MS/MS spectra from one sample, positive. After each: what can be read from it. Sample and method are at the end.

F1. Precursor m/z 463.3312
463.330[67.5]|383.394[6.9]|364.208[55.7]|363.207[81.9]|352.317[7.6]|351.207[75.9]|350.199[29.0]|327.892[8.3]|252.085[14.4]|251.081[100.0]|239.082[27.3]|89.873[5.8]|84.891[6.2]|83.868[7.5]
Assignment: [M+H]+ of C30H42N2O2; a weak lead is 1,4-bis(octylamino)anthracene-9,10-dione, CCCCCCCCNc1ccc(NCCCCCCCC)c2c1C(=O)c1ccccc1C2=O or something close to it. Likely class: Anthracenes. Estimated probability 0.52. tR 10.1 min.
Peak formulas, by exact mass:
239.082 C14H11N2O2+
251.081 C15H11N2O2+
350.199 C22H26N2O2+•
351.207 C22H27N2O2+
363.207 C23H27N2O2+
463.330 precursor
Chance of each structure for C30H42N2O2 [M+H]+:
0.26 1,4-bis(octylamino)anthracene-9,10-dione, CCCCCCCCNc1ccc(NCCCCCCCC)c2c1C(=O)c1ccccc1C2=O
0.26 1,4-bis(2-ethylhexylamino)anthracene-9,10-dione, CCCCC(CC)CNc1ccc(NCC(CC)CCCC)c2c1C(=O)c1ccccc1C2=O
0.48 not listed

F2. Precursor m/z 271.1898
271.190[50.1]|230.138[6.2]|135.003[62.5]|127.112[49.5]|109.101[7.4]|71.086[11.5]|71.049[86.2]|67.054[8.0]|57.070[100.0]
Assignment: Best ion formula, uncertain: C15H27O4+. tR 10.3 min.
Peak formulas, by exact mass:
57.070 C4H9+
67.054 C5H7+
71.049 C4H7O+
71.086 C5H11+
109.101 C8H13+
127.112 C8H15O+
271.190 precursor

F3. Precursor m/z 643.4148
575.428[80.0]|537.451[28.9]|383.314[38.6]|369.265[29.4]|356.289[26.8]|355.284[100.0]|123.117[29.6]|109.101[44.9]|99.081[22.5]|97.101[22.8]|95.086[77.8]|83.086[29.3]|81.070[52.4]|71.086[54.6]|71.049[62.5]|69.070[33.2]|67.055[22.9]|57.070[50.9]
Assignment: Fragments with one fitting formula: 123.117 C9H15+, 109.101 C8H13+, 99.081 C6H11O+, 97.101 C7H13+, 95.086 C7H11+, 83.086 C6H11+, 81.070 C6H9+, 71.086 C5H11+, 71.049 C4H7O+, 69.070 C5H9+, 67.055 C5H7+, 57.070 C4H9+. No formula scored well. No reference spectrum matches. tR 10.3 min.

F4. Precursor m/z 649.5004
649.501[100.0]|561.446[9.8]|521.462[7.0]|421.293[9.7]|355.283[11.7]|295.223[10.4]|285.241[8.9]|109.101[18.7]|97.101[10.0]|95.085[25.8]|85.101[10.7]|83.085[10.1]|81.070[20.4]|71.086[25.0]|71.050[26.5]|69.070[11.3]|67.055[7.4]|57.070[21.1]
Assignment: Best ion formula, uncertain: C37H70NaO7+. tR 10.3 min.
Peak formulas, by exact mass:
57.070 C4H9+
67.055 C5H7+
69.070 C5H9+
71.050 C4H7O+
71.086 C5H11+
81.070 C6H9+
83.085 C6H11+
85.101 C6H13+
95.085 C7H11+
97.101 C7H13+
109.101 C8H13+
421.293 C23H42NaO5+
649.501 precursor

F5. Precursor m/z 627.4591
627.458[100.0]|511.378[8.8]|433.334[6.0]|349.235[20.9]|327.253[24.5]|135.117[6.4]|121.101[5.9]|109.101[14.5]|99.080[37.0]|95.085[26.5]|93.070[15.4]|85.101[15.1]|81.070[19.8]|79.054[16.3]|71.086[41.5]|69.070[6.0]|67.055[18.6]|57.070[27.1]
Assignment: Best ion formula, uncertain: C37H64NaO6+. tR 10.3 min.
Peak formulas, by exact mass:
57.070 C4H9+
67.055 C5H7+
69.070 C5H9+
71.086 C5H11+
79.054 C6H7+
81.070 C6H9+
85.101 C6H13+
93.070 C7H9+
95.085 C7H11+
99.080 C6H11O+
109.101 C8H13+
121.101 C9H13+
135.117 C10H15+
327.253 C19H35O4+
349.235 C19H34NaO4+
627.458 precursor

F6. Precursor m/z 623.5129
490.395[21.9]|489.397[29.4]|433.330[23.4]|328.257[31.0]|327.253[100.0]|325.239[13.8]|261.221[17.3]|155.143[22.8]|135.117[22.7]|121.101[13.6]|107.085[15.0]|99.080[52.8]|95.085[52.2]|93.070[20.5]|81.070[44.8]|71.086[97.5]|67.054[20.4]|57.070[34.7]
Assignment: Fragments with one fitting formula: 155.143 C10H19O+, 135.117 C10H15+, 121.101 C9H13+, 107.085 C8H11+, 99.080 C6H11O+, 95.085 C7H11+, 93.070 C7H9+, 81.070 C6H9+, 71.086 C5H11+, 67.054 C5H7+, 57.070 C4H9+. No formula scored well. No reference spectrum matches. tR 10.3 min.

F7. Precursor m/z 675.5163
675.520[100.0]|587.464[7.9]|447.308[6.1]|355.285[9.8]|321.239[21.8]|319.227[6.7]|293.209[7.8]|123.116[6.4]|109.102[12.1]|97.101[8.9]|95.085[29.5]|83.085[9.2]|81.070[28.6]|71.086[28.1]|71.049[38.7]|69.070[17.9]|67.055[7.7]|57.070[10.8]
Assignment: Best ion formula, uncertain: C39H72NaO7+. tR 10.4 min.
Peak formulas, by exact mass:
57.070 C4H9+
67.055 C5H7+
69.070 C5H9+
71.049 C4H7O+
71.086 C5H11+
81.070 C6H9+
83.085 C6H11+
95.085 C7H11+
97.101 C7H13+
109.102 C8H13+
123.116 C9H15+
293.209 C16H30NaO3+
319.227 C20H31O3+
321.239 C18H34NaO3+
355.285 C21H39O4+
447.308 C25H44NaO5+
587.464 C35H64NaO5+ loss of C4H8O2
675.520 precursor

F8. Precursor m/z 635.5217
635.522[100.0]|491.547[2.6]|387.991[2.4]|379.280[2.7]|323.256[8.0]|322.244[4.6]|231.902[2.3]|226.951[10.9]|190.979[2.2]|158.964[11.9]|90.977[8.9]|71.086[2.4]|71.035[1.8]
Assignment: Reads as inorganic or metal-containing ion. Estimated probability 0.80. tR 10.4 min.

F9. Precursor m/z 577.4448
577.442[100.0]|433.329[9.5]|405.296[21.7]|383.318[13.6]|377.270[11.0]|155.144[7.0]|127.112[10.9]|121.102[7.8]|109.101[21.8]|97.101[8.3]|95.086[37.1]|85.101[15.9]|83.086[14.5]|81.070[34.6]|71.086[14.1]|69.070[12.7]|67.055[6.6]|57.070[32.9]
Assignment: Best ion formula, uncertain: C33H62NaO6+. tR 10.5 min.
Peak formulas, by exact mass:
57.070 C4H9+
67.055 C5H7+
69.070 C5H9+
71.086 C5H11+
81.070 C6H9+
83.086 C6H11+
85.101 C6H13+
95.086 C7H11+
97.101 C7H13+
109.101 C8H13+
121.102 C9H13+
127.112 C8H15O+
433.329 C25H46NaO4+
577.442 precursor

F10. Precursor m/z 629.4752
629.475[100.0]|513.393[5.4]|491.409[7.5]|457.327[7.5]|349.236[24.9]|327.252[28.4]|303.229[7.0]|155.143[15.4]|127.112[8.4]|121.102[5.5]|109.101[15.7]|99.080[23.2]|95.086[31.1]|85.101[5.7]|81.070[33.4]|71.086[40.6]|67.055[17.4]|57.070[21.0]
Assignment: Likely formula C37H66O6 ([M+Na]+, ion C37H66NaO6+). Likely class: Glycerolipids. Estimated probability 0.93. tR 10.6 min.
Peak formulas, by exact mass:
57.070 C4H9+
67.055 C5H7+
71.086 C5H11+
81.070 C6H9+
85.101 C6H13+
95.086 C7H11+
99.080 C6H11O+
109.101 C8H13+
121.102 C9H13+
127.112 C8H15O+
155.143 C10H19O+
303.229 C18H32NaO2+
349.236 C19H34NaO4+
457.327 C27H46NaO4+
491.409 C31H55O4+
513.393 C31H54NaO4+
629.475 precursor

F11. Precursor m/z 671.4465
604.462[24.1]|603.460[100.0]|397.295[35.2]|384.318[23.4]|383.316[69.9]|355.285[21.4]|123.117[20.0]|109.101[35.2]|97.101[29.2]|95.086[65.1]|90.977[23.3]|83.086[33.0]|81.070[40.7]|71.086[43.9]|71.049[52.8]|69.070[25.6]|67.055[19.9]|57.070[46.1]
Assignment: Fragments with one fitting formula: 123.117 C9H15+, 109.101 C8H13+, 97.101 C7H13+, 95.086 C7H11+, 83.086 C6H11+, 81.070 C6H9+, 71.086 C5H11+, 71.049 C4H7O+, 69.070 C5H9+, 67.055 C5H7+, 57.070 C4H9+. Formula candidates: C35H63N2O10+ (88% of fragment height). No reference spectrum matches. tR 10.6 min.

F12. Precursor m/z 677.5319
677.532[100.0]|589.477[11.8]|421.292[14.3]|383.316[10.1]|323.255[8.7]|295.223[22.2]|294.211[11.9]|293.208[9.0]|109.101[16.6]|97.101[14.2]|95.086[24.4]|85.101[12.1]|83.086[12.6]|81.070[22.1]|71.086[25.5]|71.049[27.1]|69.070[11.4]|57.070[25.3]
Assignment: Best ion formula, uncertain: C39H74NaO7+. tR 10.7 min.
Peak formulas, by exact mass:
57.070 C4H9+
69.070 C5H9+
71.049 C4H7O+
71.086 C5H11+
81.070 C6H9+
83.086 C6H11+
85.101 C6H13+
95.086 C7H11+
97.101 C7H13+
109.101 C8H13+
293.208 C16H30NaO3+
295.223 C16H32NaO3+
323.255 C18H36NaO3+
383.316 C23H43O4+
421.292 C23H42NaO5+
677.532 precursor

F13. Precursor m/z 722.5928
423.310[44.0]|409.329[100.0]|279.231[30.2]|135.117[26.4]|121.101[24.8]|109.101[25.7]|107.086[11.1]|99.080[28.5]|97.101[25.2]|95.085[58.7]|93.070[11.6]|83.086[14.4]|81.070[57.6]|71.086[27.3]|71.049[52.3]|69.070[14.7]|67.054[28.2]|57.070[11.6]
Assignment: Fragments with one fitting formula: 135.117 C10H15+, 121.101 C9H13+, 109.101 C8H13+, 107.086 C8H11+, 99.080 C6H11O+, 97.101 C7H13+, 95.085 C7H11+, 93.070 C7H9+, 83.086 C6H11+, 81.070 C6H9+, 71.086 C5H11+, 71.049 C4H7O+, 69.070 C5H9+, 67.054 C5H7+, 57.070 C4H9+. No formula scored well. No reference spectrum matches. tR 10.7 min.

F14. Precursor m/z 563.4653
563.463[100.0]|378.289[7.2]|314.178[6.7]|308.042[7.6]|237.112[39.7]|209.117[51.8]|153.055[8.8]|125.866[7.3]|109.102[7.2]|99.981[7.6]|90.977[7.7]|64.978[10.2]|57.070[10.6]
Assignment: Fragments with one fitting formula: 153.055 C8H9O3+, 109.102 C8H13+, 57.070 C4H9+. Formula candidates: C35H63O5+ (54% of fragment height). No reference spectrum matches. tR 10.8 min.

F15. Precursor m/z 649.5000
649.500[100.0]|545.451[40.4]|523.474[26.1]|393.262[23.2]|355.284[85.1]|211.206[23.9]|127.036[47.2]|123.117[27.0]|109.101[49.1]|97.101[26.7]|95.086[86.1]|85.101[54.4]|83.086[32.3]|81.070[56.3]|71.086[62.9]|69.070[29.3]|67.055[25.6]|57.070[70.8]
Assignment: Best ion formula, uncertain: C37H70NaO7+. tR 10.9 min.
Peak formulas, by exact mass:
57.070 C4H9+
67.055 C5H7+
69.070 C5H9+
71.086 C5H11+
81.070 C6H9+
83.086 C6H11+
85.101 C6H13+
95.086 C7H11+
97.101 C7H13+
109.101 C8H13+
123.117 C9H15+
127.036 C4H8NaO3+
211.206 C14H27O+
355.284 C21H39O4+
393.262 C21H38NaO5+
523.474 C33H63O4+
649.500 precursor

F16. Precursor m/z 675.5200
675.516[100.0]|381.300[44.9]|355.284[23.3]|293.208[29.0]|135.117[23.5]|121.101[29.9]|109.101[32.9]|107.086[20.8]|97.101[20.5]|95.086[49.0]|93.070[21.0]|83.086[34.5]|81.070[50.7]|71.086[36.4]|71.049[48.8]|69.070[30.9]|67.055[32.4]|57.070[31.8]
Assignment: Best ion formula, uncertain: C39H72NaO7+. tR 10.9 min.
Peak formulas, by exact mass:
57.070 C4H9+
67.055 C5H7+
69.070 C5H9+
71.049 C4H7O+
71.086 C5H11+
81.070 C6H9+
83.086 C6H11+
93.070 C7H9+
95.086 C7H11+
97.101 C7H13+
107.086 C8H11+
109.101 C8H13+
121.101 C9H13+
135.117 C10H15+
293.208 C16H30NaO3+
355.284 C21H39O4+
381.300 C23H41O4+
675.516 precursor

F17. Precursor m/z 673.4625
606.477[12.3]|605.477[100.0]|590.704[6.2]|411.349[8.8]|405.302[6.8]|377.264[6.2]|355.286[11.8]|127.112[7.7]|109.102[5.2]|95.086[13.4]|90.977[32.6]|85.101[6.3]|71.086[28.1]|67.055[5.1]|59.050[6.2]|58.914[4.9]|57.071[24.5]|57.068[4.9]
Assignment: Fragments with one fitting formula: 127.112 C8H15O+, 109.102 C8H13+, 95.086 C7H11+, 85.101 C6H13+, 71.086 C5H11+, 67.055 C5H7+, 59.050 C3H7O+. No formula scored well. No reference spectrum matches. tR 11.0 min.

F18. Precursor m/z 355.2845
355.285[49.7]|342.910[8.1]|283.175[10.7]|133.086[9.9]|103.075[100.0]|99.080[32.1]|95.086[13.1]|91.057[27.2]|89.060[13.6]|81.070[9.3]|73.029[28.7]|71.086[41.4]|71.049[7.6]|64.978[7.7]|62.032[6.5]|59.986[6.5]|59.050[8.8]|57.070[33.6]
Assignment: Best ion formula, uncertain: C21H39O4+. Estimated probability 0.71. tR 11.1 min.
Peak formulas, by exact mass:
57.070 C4H9+
59.050 C3H7O+
71.049 C4H7O+
71.086 C5H11+
73.029 C3H5O2+
81.070 C6H9+
95.086 C7H11+
99.080 C6H11O+
103.075 C5H11O2+
355.285 precursor

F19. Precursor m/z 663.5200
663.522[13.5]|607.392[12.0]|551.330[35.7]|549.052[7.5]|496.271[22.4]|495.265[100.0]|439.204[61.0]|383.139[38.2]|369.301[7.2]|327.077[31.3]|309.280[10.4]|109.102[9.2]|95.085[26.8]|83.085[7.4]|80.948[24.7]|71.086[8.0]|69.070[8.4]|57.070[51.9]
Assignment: Fragments with one fitting formula: 109.102 C8H13+, 95.085 C7H11+, 83.085 C6H11+, 71.086 C5H11+, 69.070 C5H9+, 57.070 C4H9+. No formula scored well. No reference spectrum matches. tR 11.1 min.

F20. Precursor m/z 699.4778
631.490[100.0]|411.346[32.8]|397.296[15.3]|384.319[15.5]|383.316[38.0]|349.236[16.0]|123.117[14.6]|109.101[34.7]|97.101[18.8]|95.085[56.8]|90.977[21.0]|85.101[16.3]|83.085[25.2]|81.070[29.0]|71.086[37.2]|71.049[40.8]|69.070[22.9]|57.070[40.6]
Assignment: Fragments with one fitting formula: 123.117 C9H15+, 109.101 C8H13+, 97.101 C7H13+, 95.085 C7H11+, 85.101 C6H13+, 83.085 C6H11+, 81.070 C6H9+, 71.086 C5H11+, 71.049 C4H7O+, 69.070 C5H9+, 57.070 C4H9+. No formula scored well. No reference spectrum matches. tR 11.2 min.

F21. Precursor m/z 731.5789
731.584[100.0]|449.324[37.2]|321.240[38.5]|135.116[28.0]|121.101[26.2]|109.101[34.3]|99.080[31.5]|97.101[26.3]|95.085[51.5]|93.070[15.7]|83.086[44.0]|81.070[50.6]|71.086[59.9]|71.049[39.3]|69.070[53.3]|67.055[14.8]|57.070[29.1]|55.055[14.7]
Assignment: Best ion formula, uncertain: C43H80NaO7+. tR 11.2 min.
Peak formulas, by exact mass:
55.055 C4H7+
57.070 C4H9+
67.055 C5H7+
69.070 C5H9+
71.049 C4H7O+
71.086 C5H11+
81.070 C6H9+
83.086 C6H11+
93.070 C7H9+
95.085 C7H11+
97.101 C7H13+
99.080 C6H11O+
109.101 C8H13+
121.101 C9H13+
135.116 C10H15+
321.240 C18H34NaO3+
449.324 C25H46NaO5+
731.584 precursor

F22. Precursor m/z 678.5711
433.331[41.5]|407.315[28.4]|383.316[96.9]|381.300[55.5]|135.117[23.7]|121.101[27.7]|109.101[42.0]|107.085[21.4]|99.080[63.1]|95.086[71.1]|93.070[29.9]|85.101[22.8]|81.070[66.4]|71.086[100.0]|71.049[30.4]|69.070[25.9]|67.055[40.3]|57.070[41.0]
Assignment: Fragments with one fitting formula: 135.117 C10H15+, 121.101 C9H13+, 109.101 C8H13+, 107.085 C8H11+, 99.080 C6H11O+, 95.086 C7H11+, 93.070 C7H9+, 85.101 C6H13+, 81.070 C6H9+, 71.086 C5H11+, 71.049 C4H7O+, 69.070 C5H9+, 67.055 C5H7+, 57.070 C4H9+. No formula scored well. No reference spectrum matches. tR 11.3 min.

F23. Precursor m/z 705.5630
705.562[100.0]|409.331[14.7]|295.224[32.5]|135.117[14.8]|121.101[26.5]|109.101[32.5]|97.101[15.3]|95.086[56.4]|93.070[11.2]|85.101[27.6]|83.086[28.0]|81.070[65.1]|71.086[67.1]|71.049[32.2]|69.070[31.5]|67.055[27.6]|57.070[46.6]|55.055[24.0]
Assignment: Fragments with one fitting formula: 135.117 C10H15+, 121.101 C9H13+, 109.101 C8H13+, 97.101 C7H13+, 95.086 C7H11+, 93.070 C7H9+, 85.101 C6H13+, 83.086 C6H11+, 81.070 C6H9+, 71.086 C5H11+, 71.049 C4H7O+, 69.070 C5H9+, 67.055 C5H7+, 57.070 C4H9+, 55.055 C4H7+. Formula candidates: C38H77N2O9+ (91% of fragment height). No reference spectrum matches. tR 11.3 min.

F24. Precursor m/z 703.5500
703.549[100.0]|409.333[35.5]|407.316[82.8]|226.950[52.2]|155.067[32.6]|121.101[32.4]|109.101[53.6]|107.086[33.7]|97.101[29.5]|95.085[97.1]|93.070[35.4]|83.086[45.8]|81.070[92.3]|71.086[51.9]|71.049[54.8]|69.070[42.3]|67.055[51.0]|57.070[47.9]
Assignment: Best ion formula, uncertain: C41H76NaO7+. tR 11.3 min.
Peak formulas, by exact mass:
57.070 C4H9+
67.055 C5H7+
69.070 C5H9+
71.049 C4H7O+
71.086 C5H11+
81.070 C6H9+
83.086 C6H11+
93.070 C7H9+
95.085 C7H11+
97.101 C7H13+
107.086 C8H11+
109.101 C8H13+
121.101 C9H13+
155.067 C6H12NaO3+
407.316 C25H43O4+
409.333 C25H45O4+
703.549 precursor

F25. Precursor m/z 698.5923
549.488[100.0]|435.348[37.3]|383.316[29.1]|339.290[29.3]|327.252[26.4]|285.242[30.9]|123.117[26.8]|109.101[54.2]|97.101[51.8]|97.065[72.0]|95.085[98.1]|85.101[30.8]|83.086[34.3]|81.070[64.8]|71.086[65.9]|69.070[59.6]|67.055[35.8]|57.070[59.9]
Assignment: Best ion formula, uncertain: C41H80NO7+. tR 11.4 min.
Peak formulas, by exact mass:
57.070 C4H9+
67.055 C5H7+
69.070 C5H9+
71.086 C5H11+
81.070 C6H9+
83.086 C6H11+
85.101 C6H13+
95.085 C7H11+
97.065 C6H9O+
97.101 C7H13+
109.101 C8H13+
123.117 C9H15+
285.242 C17H33O3+
339.290 C21H39O3+
383.316 C23H43O4+
549.488 C35H65O4+

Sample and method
Source given for the study: food fermentation metagenome
Acquired on: Q Exactive
Preparation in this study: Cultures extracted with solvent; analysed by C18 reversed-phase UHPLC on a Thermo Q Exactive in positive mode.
Method: C18 RP-UHPLC positive, Q Exactive
Project: cheese cultures - Jan 2018
Accession: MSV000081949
